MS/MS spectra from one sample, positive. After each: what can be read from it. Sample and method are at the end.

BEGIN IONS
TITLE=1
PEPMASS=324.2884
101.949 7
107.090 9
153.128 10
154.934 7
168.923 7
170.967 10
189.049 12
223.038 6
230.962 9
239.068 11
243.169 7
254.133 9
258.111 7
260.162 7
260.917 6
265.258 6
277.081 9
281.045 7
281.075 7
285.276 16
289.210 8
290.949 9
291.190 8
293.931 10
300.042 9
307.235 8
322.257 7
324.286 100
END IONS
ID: Tentative composition C18H39NNaO2+. This ion alone may not settle the call. tR 484 s.

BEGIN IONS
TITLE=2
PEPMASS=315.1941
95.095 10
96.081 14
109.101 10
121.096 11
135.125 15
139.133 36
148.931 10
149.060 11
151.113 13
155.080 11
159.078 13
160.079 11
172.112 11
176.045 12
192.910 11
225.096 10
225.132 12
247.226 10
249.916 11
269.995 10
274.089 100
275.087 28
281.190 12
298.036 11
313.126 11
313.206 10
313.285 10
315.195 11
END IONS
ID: Low-mass fragments fit 151.113 C10H15O+. Formula: undetermined. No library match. tR 493 s.

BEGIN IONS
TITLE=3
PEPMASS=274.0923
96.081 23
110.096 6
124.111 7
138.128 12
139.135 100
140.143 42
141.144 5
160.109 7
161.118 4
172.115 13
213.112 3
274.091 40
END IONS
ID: Low-mass fragments fit 138.128 C9H16N+. Candidate ion formulas, none certain: C12H20NO2S2+ 0.11. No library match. tR 494 s.

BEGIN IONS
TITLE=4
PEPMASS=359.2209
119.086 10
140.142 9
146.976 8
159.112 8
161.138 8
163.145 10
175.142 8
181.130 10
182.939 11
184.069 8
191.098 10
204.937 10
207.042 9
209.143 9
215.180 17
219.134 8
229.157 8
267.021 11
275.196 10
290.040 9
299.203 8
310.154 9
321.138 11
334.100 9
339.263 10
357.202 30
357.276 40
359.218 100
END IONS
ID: Tentative composition C20H32NaO4+. This scan alone may not settle the call. tR 500 s.

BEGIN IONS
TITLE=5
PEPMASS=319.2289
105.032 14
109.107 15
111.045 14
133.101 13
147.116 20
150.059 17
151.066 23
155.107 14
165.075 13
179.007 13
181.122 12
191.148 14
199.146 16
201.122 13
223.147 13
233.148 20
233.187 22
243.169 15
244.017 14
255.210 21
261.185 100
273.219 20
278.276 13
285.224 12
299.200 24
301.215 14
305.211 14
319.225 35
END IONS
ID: Composition C20H31O3+; not identified further. tR 501 s.

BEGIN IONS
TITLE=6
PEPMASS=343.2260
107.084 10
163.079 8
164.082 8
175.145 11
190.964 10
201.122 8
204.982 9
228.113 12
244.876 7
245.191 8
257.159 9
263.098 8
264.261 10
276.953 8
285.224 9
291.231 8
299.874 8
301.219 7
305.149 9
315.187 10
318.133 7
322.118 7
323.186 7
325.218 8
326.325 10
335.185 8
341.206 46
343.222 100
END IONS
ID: Tentative composition C20H32NaO3+. This ion alone may not settle the call. tR 539 s.

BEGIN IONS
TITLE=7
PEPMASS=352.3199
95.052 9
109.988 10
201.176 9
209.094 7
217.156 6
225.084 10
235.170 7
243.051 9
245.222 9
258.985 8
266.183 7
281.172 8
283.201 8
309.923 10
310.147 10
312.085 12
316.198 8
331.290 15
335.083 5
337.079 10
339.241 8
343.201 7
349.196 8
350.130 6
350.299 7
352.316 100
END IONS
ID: Tentative composition C20H43NNaO2+. This ion alone may not settle the call. tR 543 s.

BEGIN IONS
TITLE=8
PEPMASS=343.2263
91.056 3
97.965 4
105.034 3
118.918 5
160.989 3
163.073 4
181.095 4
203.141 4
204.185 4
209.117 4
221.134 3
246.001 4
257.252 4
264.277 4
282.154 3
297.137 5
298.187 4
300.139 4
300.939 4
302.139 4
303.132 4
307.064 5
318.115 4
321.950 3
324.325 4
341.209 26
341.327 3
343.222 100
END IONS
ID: Tentative composition C20H32NaO3+. This scan alone may not settle the call. tR 546 s.

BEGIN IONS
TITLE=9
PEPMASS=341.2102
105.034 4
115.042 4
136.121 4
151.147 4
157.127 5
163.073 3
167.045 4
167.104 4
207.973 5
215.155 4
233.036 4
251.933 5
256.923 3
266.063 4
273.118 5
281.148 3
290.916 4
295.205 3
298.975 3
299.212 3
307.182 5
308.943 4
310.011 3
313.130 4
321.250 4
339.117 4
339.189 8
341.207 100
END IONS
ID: Tentative composition C22H29O3+. This scan alone may not settle the call. tR 549 s.

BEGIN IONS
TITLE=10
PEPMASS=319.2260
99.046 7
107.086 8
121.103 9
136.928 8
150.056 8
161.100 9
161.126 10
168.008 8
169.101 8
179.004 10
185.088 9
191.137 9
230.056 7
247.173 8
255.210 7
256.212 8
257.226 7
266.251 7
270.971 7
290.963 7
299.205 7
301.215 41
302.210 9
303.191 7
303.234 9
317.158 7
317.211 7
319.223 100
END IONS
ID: Tentative composition C20H31O3+. tR 557 s.

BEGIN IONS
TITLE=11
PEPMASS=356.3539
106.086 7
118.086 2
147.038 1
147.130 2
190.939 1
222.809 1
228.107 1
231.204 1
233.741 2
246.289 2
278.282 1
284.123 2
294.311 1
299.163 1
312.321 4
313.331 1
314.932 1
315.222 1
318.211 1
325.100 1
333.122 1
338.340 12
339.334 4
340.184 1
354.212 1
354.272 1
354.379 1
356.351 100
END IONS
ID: Likely formula C22H45NO2 ([M+H]+, ion C22H46NO2+). tR 562 s.

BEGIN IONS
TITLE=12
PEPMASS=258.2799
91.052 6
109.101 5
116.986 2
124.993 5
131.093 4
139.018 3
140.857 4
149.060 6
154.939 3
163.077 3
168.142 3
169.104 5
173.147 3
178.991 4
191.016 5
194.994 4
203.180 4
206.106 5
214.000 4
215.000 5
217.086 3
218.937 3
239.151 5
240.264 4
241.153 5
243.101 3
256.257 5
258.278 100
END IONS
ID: Tentative composition C16H36NO+. This scan alone may not settle the call. tR 562 s.

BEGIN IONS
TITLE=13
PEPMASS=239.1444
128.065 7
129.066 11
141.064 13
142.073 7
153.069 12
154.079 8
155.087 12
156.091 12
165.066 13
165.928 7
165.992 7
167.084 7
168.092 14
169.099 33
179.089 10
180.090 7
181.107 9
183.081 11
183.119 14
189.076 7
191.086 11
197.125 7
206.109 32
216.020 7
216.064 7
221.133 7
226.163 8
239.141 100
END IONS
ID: Tentative composition C17H19O+. tR 562 s.

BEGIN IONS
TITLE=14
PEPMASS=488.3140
120.964 2
133.078 2
134.104 2
136.931 2
139.107 2 C7H16NaO+
183.009 2
264.976 2
301.216 2 C20H29O2+ loss of C3H19NNaO4P
321.090 2
365.301 8 C21H42NaO3+ loss of C2H6NO3P
373.914 2
383.161 2
406.064 2
427.257 11 C21H41NaO5P+ loss of C2H7NO
428.265 2
443.094 2
443.227 2
444.217 2
445.269 32 C21H43NaO6P+ loss of C2H5N
445.344 2
446.269 6
447.266 4
461.235 3
464.789 2
470.297 2 C23H46NNaO5P+ loss of H2O
485.309 2
485.770 2
488.311 100 C23H48NNaO6P+ (precursor)
END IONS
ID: Probably LPE O-18:1, C23H48NO6P, as [M+Na]+. tR 572 s.

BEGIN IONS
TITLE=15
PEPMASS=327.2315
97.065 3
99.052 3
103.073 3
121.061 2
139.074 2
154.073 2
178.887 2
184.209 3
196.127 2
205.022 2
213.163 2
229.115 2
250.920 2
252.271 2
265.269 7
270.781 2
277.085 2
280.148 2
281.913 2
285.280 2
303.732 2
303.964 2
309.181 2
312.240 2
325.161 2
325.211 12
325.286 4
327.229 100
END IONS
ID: Composition C20H32NaO2+; not identified further. This ion alone may not settle the call. tR 600 s.

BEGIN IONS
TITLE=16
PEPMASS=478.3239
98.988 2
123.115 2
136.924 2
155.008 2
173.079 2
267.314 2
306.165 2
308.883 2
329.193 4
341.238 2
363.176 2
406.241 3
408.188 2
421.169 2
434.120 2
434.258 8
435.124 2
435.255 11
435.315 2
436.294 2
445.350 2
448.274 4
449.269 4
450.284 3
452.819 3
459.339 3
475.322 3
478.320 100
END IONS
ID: Likely formula C33H39N3 ([M+H]+, ion C33H40N3+). tR 605 s.

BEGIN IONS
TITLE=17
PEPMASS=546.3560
104.108 15 C5H14NO+
109.097 2
135.118 2 C10H15+
146.981 12 C2H5NaO4P+
163.013 2 C3H9NaO4P+
176.988 2
181.026 3
267.161 3
322.275 3
341.304 16 C21H41O3+
342.303 3
345.099 2
389.038 3
421.377 3 C24H54O3P+ loss of C2NNaO4
443.246 4
464.214 2
477.219 2
487.278 17 C23H45NaO7P+ loss of C3H9N
488.281 11
489.292 3 C23H47NaO7P+ loss of C3H7N
506.308 2
521.180 3
543.340 5
543.846 4
544.117 3
544.353 6
544.846 3
546.352 100 C26H54NNaO7P+ (precursor)
END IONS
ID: Tentative composition C26H54NNaO7P+. tR 608 s.

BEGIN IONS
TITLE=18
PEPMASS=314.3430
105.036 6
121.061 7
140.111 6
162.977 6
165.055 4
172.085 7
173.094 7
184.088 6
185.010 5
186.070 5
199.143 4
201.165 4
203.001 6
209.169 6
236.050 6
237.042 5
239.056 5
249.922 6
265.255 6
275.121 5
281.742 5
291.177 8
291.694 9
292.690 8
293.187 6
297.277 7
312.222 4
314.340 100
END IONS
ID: Tentative composition C20H44NO+. This scan alone may not settle the call. tR 609 s.

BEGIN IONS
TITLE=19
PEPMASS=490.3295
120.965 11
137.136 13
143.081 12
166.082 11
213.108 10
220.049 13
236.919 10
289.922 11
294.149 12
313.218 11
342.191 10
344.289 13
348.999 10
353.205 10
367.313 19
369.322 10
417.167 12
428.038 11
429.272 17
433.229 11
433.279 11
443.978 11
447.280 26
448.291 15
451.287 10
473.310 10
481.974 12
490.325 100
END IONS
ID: Composition C23H50NNaO6P+; not identified further. This scan alone may not settle the call. tR 616 s.

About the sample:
Sample origin: Streptococcus infantis
Acquired on: maXis
Material: biofilm extract
Project: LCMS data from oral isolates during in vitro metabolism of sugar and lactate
